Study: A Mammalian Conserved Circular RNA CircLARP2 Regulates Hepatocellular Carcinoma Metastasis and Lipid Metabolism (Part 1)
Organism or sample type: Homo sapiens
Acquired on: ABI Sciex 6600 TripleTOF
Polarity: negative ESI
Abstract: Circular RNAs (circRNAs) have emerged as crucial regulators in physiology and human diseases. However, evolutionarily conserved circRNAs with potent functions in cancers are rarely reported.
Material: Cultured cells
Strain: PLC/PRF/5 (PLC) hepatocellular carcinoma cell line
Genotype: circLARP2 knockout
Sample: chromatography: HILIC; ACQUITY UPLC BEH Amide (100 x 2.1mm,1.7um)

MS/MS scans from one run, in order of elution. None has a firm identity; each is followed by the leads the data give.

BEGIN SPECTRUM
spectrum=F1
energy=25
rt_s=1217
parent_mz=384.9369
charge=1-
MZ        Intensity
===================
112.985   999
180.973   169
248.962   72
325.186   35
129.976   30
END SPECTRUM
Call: Likely salt cluster ion: C6O6F9Na2-.

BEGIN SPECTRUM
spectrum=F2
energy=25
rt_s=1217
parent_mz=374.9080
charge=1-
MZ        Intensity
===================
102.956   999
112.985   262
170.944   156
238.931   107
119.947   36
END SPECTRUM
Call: Likely salt cluster ion: C5H5O10ClNa5-.

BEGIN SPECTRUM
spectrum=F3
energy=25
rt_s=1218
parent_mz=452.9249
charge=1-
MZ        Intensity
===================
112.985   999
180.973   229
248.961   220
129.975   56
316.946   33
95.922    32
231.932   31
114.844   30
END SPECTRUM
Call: Likely inorganic or metal-containing ion.

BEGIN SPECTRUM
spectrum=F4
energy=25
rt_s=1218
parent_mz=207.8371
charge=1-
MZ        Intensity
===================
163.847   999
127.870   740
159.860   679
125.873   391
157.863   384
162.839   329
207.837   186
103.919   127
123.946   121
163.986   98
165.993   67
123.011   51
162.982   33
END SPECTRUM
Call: Likely inorganic or metal-containing ion.

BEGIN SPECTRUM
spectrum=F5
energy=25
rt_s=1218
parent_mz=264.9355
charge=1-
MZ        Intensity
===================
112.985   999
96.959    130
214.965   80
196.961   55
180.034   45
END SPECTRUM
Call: Likely inorganic or metal-containing ion. A better scan would help confirm this. The spectrum may be mixed.

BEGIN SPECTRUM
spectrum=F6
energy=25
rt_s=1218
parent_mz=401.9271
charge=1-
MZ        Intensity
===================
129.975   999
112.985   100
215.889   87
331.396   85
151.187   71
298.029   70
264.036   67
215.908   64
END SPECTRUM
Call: Likely inorganic or metal-containing ion. A better scan would help confirm this.

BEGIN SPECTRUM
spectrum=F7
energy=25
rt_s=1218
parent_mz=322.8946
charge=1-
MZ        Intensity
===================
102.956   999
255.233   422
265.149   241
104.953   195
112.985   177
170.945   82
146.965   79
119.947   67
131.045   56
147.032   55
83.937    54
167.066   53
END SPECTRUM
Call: Likely inorganic or metal-containing ion.

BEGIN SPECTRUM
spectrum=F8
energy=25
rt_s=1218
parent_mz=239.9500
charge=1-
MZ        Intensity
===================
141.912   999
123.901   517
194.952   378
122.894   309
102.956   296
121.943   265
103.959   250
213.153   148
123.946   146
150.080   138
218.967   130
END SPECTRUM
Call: Likely inorganic or metal-containing ion.

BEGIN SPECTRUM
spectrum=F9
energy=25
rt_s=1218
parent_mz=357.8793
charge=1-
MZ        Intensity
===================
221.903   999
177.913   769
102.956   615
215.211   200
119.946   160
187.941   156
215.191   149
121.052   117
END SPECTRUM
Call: Likely inorganic or metal-containing ion.

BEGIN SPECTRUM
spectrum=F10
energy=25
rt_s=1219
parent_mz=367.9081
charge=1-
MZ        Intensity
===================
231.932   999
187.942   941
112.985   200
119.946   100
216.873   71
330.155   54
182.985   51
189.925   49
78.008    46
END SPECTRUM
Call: Likely inorganic or metal-containing ion.

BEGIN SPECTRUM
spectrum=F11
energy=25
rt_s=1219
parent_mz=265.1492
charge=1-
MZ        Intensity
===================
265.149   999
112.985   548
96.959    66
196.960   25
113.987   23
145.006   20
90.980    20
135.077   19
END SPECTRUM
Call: Likely inorganic or metal-containing ion.

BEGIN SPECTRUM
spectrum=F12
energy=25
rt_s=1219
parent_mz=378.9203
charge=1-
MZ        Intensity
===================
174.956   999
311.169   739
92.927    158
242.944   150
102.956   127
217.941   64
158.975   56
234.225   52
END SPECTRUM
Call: Likely inorganic or metal-containing ion. The spectrum may be mixed.

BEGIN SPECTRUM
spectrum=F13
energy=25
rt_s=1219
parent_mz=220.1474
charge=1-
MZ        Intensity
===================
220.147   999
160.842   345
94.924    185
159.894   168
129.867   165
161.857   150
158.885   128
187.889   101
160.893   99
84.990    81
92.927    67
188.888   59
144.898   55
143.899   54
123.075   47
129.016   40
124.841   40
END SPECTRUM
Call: Likely inorganic or metal-containing ion.

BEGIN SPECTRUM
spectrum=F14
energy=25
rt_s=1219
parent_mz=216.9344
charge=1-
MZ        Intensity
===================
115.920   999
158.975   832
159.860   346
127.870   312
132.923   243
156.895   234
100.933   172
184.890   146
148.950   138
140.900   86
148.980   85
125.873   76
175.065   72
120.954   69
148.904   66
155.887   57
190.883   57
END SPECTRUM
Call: Likely inorganic or metal-containing ion.

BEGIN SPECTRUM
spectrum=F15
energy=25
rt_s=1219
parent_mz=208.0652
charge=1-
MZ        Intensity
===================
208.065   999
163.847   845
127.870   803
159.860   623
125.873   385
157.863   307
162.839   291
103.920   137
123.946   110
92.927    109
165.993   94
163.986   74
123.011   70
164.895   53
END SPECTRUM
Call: Likely inorganic or metal-containing ion. The spectrum may be mixed.

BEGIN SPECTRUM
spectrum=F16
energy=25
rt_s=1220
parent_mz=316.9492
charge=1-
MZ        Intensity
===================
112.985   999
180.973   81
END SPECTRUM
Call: Likely salt cluster ion: C5HO6F6Na2-. A better scan would help confirm this.

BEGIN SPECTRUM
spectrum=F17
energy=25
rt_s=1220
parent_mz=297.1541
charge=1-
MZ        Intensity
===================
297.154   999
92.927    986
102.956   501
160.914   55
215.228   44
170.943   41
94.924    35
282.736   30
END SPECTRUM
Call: Likely inorganic or metal-containing ion. The spectrum may be mixed.

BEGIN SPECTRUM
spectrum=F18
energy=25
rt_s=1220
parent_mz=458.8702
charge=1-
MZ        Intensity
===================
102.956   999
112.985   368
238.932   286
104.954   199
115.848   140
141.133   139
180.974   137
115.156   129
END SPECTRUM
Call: Likely inorganic or metal-containing ion.

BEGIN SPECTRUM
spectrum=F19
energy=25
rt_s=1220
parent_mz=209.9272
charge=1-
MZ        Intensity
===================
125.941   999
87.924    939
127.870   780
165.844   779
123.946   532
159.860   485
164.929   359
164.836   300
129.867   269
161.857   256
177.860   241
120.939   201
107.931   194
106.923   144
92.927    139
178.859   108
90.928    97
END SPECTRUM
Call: Likely inorganic or metal-containing ion.
